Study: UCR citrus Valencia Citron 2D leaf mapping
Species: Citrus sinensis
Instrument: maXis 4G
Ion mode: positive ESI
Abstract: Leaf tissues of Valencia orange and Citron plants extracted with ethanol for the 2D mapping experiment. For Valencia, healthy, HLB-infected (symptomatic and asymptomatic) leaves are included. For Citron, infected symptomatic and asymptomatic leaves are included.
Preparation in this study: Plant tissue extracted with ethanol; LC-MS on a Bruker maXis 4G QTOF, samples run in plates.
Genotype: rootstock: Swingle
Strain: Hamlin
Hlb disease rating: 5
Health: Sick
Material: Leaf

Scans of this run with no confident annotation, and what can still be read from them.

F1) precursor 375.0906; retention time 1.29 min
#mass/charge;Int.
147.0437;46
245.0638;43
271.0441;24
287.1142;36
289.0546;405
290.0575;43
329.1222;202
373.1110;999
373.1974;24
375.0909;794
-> C13H20NaO11+; most likely C13H20O11 as [M+Na]+. No structure assigned.

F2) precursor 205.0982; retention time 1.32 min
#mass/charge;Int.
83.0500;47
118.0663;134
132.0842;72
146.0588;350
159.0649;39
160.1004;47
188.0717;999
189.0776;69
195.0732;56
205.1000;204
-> C11H13N2O2+; most likely C11H12N2O2 as [M+H]+. No structure assigned. This scan alone may not settle the call.
Peak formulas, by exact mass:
- 205.1000 C11H13N2O2+ precursor
- 188.0717 C11H10NO2+ (NH3 lost)
- 118.0663 C8H8N+ (C3H5NO2 lost)
- 83.0500 C5H7O+
Ranked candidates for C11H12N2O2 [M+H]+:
- Tryptophan, NC(Cc1c[nH]c2ccccc12)C(=O)O 0.37
- 2-(1H-indol-3-ylmethylamino)acetic acid, O=C(O)CNCc1c[nH]c2ccccc12 0.18
- none of these 0.45

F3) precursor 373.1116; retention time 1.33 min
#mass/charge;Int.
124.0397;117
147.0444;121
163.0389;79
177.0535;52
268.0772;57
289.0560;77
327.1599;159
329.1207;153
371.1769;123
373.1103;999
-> Best ion formula, uncertain: C14H22NaO10+. This scan alone may not settle the call.

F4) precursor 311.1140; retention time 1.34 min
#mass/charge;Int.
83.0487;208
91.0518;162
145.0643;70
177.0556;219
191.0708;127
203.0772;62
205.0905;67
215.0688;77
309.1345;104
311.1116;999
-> Best ion formula, uncertain: C15H19O7+. This scan alone may not settle the call.
Peak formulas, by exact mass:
- 311.1116 C15H19O7+ precursor
- 215.0688 C13H11O3+ (C2H8O4 lost)
- 191.0708 C11H11O3+
- 177.0556 C10H9O3+
- 145.0643 C10H9O+
- 83.0487 C5H7O+

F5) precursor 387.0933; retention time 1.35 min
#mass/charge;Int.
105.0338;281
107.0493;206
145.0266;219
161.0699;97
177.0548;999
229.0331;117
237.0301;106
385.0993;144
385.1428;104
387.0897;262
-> C16H19O11+; most likely C16H18O11 as [M+H]+. No structure assigned. This scan alone may not settle the call.
Peak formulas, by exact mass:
- 387.0897 C16H19O11+ precursor
- 229.0331 C9H9O7+
- 177.0548 C10H9O3+
- 107.0493 C7H7O+
- 105.0338 C7H5O+
Ranked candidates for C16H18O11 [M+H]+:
- O-Feruloylgalactaric acid, COc1cc(C=CC(=O)OC(C(=O)O)C(O)C(O)C(O)C(=O)O)ccc1O 0.30
- none of these 0.70

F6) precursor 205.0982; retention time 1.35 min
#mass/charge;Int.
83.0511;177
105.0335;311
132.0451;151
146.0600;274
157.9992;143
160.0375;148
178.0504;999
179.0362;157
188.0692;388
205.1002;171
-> C11H13N2O2+; most likely C11H12N2O2 as [M+H]+. No structure assigned. Some main peaks are unassigned, so the spectrum may be mixed.

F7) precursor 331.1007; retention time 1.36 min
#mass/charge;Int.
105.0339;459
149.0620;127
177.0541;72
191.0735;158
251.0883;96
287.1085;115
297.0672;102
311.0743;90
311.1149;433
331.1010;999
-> Best ion formula, uncertain: C12H20NaO9+. This ion alone may not settle the call.

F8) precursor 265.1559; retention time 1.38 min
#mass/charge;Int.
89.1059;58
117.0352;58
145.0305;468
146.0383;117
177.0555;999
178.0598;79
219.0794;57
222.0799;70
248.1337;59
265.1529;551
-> Tentatively Feruloylputrescine, COc1cc(C=CC(=O)NCCCCN)ccc1O (C14H20N2O3, [M+H]+). Class: Cinnamic acids and derivatives.
Peak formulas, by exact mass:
- 265.1529 C14H21N2O3+ precursor
- 177.0555 C10H9O3+ (C4H12N2 lost)
- 117.0352 C8H5O+
Ranked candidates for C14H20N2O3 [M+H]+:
- Feruloylputrescine, COc1cc(C=CC(=O)NCCCCN)ccc1O 0.60
- COc1ccc(C=CC(=O)NCCCCN)cc1O 0.08
- none of these 0.32

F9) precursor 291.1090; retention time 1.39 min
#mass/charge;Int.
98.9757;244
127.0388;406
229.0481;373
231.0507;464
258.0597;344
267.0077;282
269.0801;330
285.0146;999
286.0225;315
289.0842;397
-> Ion formula C12H19O8+; adduct and structure open. This scan alone may not settle the call. Some main peaks are unassigned, so the spectrum may be mixed.

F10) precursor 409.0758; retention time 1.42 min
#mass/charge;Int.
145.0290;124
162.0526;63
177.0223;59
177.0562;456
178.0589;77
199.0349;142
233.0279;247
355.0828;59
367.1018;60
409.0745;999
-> Likely O-Feruloylgalactaric acid, COc1cc(C=CC(=O)OC(C(=O)O)C(O)C(O)C(O)C(=O)O)ccc1O (C16H18O11, [M+Na]+). Class: Organooxygen compounds. This scan alone may not settle the call.
Peak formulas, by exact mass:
- 409.0745 C16H18NaO11+ precursor
- 177.0562 C10H9O3+ feruloyl acylium
- 145.0290 C9H5O2+
Ranked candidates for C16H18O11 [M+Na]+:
- O-Feruloylgalactaric acid, COc1cc(C=CC(=O)OC(C(=O)O)C(O)C(O)C(O)C(=O)O)ccc1O 0.80
- none of these 0.20

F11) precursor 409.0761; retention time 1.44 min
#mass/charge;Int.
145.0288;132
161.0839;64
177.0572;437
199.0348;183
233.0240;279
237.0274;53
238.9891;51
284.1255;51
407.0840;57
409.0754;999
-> Ion formula C16H18NaO11+; adduct and structure open. This scan alone may not settle the call.

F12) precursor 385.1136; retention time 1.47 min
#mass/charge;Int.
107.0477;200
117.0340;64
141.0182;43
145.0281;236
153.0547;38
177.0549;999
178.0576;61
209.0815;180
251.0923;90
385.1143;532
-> C17H21O10+; most likely C17H20O10 as [M+H]+. No structure assigned.
Peak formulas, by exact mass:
- 385.1143 C17H21O10+ precursor
- 251.0923 C13H15O5+
- 209.0815 C11H13O4+
- 177.0549 C10H9O3+
- 145.0281 C9H5O2+
- 141.0182 C6H5O4+
- 117.0340 C8H5O+
Ranked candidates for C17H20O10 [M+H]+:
- COC(=O)C=Cc1ccc(OC2OC(C(=O)O)C(O)C(O)C2O)c(OC)c1 (in silico) 0.16
- none of these 0.84

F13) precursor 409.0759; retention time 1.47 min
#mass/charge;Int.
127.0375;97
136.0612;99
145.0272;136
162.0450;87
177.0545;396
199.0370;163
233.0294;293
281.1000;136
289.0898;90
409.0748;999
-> Likely O-Feruloylgalactaric acid, COc1cc(C=CC(=O)OC(C(=O)O)C(O)C(O)C(O)C(=O)O)ccc1O (C16H18O11, [M+Na]+). Class: Organooxygen compounds. This scan alone may not settle the call.
Peak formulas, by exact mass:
- 409.0748 C16H18NaO11+ precursor
- 199.0370 C10H8NaO3+
- 177.0545 C10H9O3+ feruloyl acylium
- 127.0375 C4H8NaO3+
Ranked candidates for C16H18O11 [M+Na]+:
- O-Feruloylgalactaric acid, COc1cc(C=CC(=O)OC(C(=O)O)C(O)C(O)C(O)C(=O)O)ccc1O 0.79
- none of these 0.21

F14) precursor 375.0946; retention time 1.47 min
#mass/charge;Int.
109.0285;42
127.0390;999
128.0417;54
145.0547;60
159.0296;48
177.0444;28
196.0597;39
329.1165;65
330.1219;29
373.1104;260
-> C15H19O11+; most likely C15H18O11 as [M+H]+. No structure assigned.
Peak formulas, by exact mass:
- 159.0296 C6H7O5+
- 127.0390 C6H7O3+
- 109.0285 C6H5O2+
Ranked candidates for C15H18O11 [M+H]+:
- Cc1occc(=O)c1OC1OC(COC(=O)CC(=O)O)C(O)C(O)C1O (in silico) 0.15
- none of these 0.85

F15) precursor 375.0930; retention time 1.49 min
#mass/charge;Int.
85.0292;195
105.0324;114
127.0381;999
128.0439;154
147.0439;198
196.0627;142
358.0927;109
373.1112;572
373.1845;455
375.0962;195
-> C15H19O11+; most likely C15H18O11 as [M+H]+. No structure assigned. This scan alone may not settle the call.
Peak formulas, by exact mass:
- 375.0962 C15H19O11+ precursor
- 147.0439 C9H7O2+
- 127.0381 C6H7O3+
- 105.0324 C7H5O+
- 85.0292 C4H5O2+
Ranked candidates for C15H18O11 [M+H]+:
- Cc1occc(=O)c1OC1OC(COC(=O)CC(=O)O)C(O)C(O)C1O (in silico) 0.11
- none of these 0.89

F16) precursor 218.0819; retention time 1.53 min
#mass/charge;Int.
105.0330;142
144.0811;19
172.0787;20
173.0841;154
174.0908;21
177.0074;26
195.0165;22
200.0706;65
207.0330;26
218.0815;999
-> Tentatively 2-(1-methyl-4-oxoquinolin-2-yl)acetic acid, Cn1c(CC(=O)O)cc(=O)c2ccccc21 (C12H11NO3, [M+H]+). Class: Quinolines and derivatives.
Peak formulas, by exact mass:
- 218.0815 C12H12NO3+ precursor
- 200.0706 C12H10NO2+ (H2O lost)
- 174.0908 C11H12NO+ (CO2 lost)
- 144.0811 C10H10N+ (C2H2O3 lost)
- 105.0330 C7H5O+
Ranked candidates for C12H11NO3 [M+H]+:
- 2-(1-methyl-4-oxoquinolin-2-yl)acetic acid, Cn1c(CC(=O)O)cc(=O)c2ccccc21 0.55
- 2-(1-methyl-2-oxoquinolin-4-yl)acetic acid, Cn1c(=O)cc(CC(=O)O)c2ccccc21 0.06
- none of these 0.39

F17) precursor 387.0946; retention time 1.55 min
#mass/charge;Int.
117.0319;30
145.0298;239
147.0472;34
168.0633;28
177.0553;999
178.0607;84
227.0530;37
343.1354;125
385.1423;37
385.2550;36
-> Tentatively O-Feruloylgalactaric acid, COc1cc(C=CC(=O)OC(C(=O)O)C(O)C(O)C(O)C(=O)O)ccc1O (C16H18O11, [M+H]+). This ion alone may not settle the call.
Peak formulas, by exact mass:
- 177.0553 C10H9O3+
- 145.0298 C9H5O2+

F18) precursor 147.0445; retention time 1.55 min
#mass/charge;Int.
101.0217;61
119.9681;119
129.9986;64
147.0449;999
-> Best ion formula, uncertain: C9H7O2+. This scan alone may not settle the call.

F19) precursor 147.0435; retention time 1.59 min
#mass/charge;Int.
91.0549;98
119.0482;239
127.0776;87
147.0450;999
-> Best ion formula, uncertain: C9H7O2+. Possibly formed in the source.
Peak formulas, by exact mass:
- 147.0450 C9H7O2+ precursor
- 119.0482 C8H7O+ (CO lost)
- 91.0549 C7H7+ (C2O2 lost)

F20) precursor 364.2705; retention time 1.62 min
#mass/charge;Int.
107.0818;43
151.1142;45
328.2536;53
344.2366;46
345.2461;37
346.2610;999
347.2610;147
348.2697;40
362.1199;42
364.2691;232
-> C18H38NO6+; most likely C18H37NO6 as [M+H]+. No structure assigned. This scan alone may not settle the call.
Peak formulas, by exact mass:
- 364.2691 C18H38NO6+ precursor
- 346.2610 C18H36NO5+ (H2O lost)
Ranked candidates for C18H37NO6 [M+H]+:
- OCCCC(O)CCCCCCCCC(O)C1NC(CO)C(O)C1O 0.10
- OCCCC(O)C(O)CCCCCCCCC1NC(CO)C(O)C1O 0.04
- OCCCCC(O)CCCCCCCC(O)C1NC(CO)C(O)C1O (in silico) 0.04
- none of these 0.82

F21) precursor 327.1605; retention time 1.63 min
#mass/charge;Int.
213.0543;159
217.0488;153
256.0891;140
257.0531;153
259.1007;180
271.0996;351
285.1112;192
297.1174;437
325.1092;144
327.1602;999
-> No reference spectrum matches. No formula scored well. Losses from the precursor: C4H8 to 271.0996.

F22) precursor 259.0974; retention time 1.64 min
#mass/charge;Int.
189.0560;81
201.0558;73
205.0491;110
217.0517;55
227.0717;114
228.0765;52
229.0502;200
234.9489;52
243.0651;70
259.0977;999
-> C15H15O4+; most likely C15H14O4 as [M+H]+. No structure assigned.
Peak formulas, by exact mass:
- 259.0977 C15H15O4+ precursor
- 243.0651 C14H11O4+ (CH4 lost)
- 229.0502 C13H9O4+ (C2H6 lost)
- 227.0717 C14H11O3+ (CH4O lost)
- 217.0517 C12H9O4+ (C3H6 lost)
- 205.0491 C11H9O4+ (C4H6 lost)
- 201.0558 C12H9O3+ (C3H6O lost)
- 189.0560 C11H9O3+ (C4H6O lost)
Ranked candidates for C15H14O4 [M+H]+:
- 5-Methoxyseselin, COc1cc2c(c3oc(=O)ccc13)C=CC(C)(C)O2 0.07
- Alloxanthoxyletin, COc1cc2oc(=O)ccc2c2c1C=CC(C)(C)O2 0.05
- Luvangetin, COc1c2c(cc3ccc(=O)oc13)C=CC(C)(C)O2 0.05
- Xanthoxyletin, COc1c2c(cc3oc(=O)ccc13)OC(C)(C)C=C2 0.03
- 5-methoxy-2,2-dimethylpyrano[3,2-h]chromen-9-one, COc1cc2ccc(=O)oc2c2c1C=CC(C)(C)O2 0.03
- none of these 0.77

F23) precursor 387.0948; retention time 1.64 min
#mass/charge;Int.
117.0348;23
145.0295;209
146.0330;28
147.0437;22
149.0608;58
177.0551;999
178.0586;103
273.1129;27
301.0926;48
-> Tentatively O-Feruloylgalactaric acid, COc1cc(C=CC(=O)OC(C(=O)O)C(O)C(O)C(O)C(=O)O)ccc1O (C16H18O11, [M+H]+).
Peak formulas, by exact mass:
- 301.0926 C13H17O8+ (C3H2O3 lost)
- 177.0551 C10H9O3+
- 149.0608 C9H9O2+
- 145.0295 C9H5O2+
Ranked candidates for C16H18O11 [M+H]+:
- O-Feruloylgalactaric acid, COc1cc(C=CC(=O)OC(C(=O)O)C(O)C(O)C(O)C(=O)O)ccc1O 0.50
- none of these 0.50

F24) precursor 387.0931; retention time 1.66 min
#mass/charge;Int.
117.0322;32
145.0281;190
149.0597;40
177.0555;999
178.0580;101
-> Tentatively O-Feruloylgalactaric acid, COc1cc(C=CC(=O)OC(C(=O)O)C(O)C(O)C(O)C(=O)O)ccc1O (C16H18O11, [M+H]+).
Peak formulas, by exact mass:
- 177.0555 C10H9O3+
- 149.0597 C9H9O2+
- 145.0281 C9H5O2+
Ranked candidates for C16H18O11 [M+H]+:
- O-Feruloylgalactaric acid, COc1cc(C=CC(=O)OC(C(=O)O)C(O)C(O)C(O)C(=O)O)ccc1O 0.50
- none of these 0.50

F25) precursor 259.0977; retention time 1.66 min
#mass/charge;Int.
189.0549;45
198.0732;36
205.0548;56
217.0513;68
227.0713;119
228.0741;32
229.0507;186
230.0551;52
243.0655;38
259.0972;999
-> C15H15O4+; most likely C15H14O4 as [M+H]+. No structure assigned.
Peak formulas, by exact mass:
- 259.0972 C15H15O4+ precursor
- 243.0655 C14H11O4+ (CH4 lost)
- 229.0507 C13H9O4+ (C2H6 lost)
- 227.0713 C14H11O3+ (CH4O lost)
- 217.0513 C12H9O4+ (C3H6 lost)
- 189.0549 C11H9O3+ (C4H6O lost)
Ranked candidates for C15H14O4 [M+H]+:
- Xanthoxyletin, COc1c2c(cc3oc(=O)ccc13)OC(C)(C)C=C2 0.24
- 5-Methoxyseselin, COc1cc2c(c3oc(=O)ccc13)C=CC(C)(C)O2 0.07
- none of these 0.69

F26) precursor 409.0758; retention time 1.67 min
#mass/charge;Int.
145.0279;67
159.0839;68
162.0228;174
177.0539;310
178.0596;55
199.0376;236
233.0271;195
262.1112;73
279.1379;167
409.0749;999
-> Tentatively O-Feruloylgalactaric acid, COc1cc(C=CC(=O)OC(C(=O)O)C(O)C(O)C(O)C(=O)O)ccc1O (C16H18O11, [M+Na]+). Class: Organooxygen compounds.
Peak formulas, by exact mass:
- 409.0749 C16H18NaO11+ precursor
- 233.0271 C6H10NaO8+
- 145.0279 C9H5O2+
Ranked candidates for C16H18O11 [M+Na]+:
- O-Feruloylgalactaric acid, COc1cc(C=CC(=O)OC(C(=O)O)C(O)C(O)C(O)C(=O)O)ccc1O 0.51
- none of these 0.49

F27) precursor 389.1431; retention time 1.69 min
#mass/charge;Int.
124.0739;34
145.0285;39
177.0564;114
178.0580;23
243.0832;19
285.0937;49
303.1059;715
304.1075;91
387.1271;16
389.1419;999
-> C15H26NaO10+; most likely C15H26O10 as [M+Na]+. No structure assigned.
Peak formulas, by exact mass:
- 389.1419 C15H26NaO10+ precursor
- 285.0937 C11H18NaO7+
- 177.0564 C10H9O3+
- 145.0285 C9H5O2+

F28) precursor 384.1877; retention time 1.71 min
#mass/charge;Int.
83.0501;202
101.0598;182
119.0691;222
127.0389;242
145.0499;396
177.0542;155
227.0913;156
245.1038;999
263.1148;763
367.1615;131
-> C15H30NO10+; most likely C15H26O10 as [M+NH4]+. No structure assigned. Class: Saccharolipids.
Peak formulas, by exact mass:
- 367.1615 C15H27O10+ (NH3 lost)
- 263.1148 C11H19O7+
- 177.0542 C10H9O3+
- 145.0499 C6H9O4+
- 127.0389 C6H7O3+
- 119.0691 C5H11O3+
- 101.0598 C5H9O2+
- 83.0501 C5H7O+

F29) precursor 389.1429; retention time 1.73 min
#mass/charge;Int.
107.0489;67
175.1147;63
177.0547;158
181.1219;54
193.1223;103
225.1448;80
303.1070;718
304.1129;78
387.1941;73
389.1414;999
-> C15H26NaO10+; most likely C15H26O10 as [M+Na]+. No structure assigned. This scan alone may not settle the call.
Peak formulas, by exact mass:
- 389.1414 C15H26NaO10+ precursor
- 225.1448 C11H22NaO3+
- 193.1223 C12H17O2+
- 177.0547 C10H9O3+
- 107.0489 C7H7O+

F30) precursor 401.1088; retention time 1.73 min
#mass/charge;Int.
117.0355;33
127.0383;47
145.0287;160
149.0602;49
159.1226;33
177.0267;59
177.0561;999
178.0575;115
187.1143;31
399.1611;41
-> Best ion formula, uncertain: C17H21O11+. This ion alone may not settle the call.
Peak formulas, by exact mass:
- 177.0561 C10H9O3+
- 149.0602 C9H9O2+
- 145.0287 C9H5O2+
- 127.0383 C6H7O3+

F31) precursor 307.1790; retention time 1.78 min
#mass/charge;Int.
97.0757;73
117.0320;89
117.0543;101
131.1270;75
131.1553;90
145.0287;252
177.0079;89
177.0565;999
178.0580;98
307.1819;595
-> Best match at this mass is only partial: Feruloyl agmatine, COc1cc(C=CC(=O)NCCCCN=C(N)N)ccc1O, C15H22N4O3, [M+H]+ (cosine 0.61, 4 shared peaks). No formula scored well. Fragments with one fitting formula: 131.1553 C7H19N2+, 117.0543 C5H9O3+.

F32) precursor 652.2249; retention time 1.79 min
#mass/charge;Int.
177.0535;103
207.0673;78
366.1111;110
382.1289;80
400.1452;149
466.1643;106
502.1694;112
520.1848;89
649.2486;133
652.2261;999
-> C30H38NO15+; most likely C30H37NO15 as [M+H]+. No structure assigned. This scan alone may not settle the call.
Peak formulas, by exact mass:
- 652.2261 C30H38NO15+ precursor
- 520.1848 C25H30NO11+
- 502.1694 C25H28NO10+
- 400.1452 C14H26NO12+
- 382.1289 C21H20NO6+
- 207.0673 C11H11O4+
- 177.0535 C10H9O3+

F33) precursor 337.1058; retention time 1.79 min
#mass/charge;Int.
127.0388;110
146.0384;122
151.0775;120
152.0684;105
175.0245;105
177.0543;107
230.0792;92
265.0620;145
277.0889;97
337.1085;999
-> Best ion formula, uncertain: C18H18NaO5+. This scan alone may not settle the call.

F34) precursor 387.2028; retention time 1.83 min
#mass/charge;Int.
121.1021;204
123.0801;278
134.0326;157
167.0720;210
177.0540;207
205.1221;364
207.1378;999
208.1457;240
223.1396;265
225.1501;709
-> Best ion formula, uncertain: C19H31O8+.
Peak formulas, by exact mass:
- 225.1501 C13H21O3+
- 207.1378 C13H19O2+
- 205.1221 C13H17O2+
- 177.0540 C10H9O3+
- 167.0720 C9H11O3+
- 123.0801 C8H11O+
- 121.1021 C9H13+
Ranked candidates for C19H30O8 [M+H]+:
- Macarangioside D, CC(C=CC1C(CO)=CC(=O)CC1(C)C)OC1OC(CO)C(O)C(O)C1O 0.10
- CC(=O)C=CC12OC1(C)CC(OC1OC(CO)C(O)C(O)C1O)CC2(C)C 0.07
- Apocynoside I, CC(O)C=CC1C(COC2OC(CO)C(O)C(O)C2O)=CC(=O)CC1(C)C 0.05
- none of these 0.78
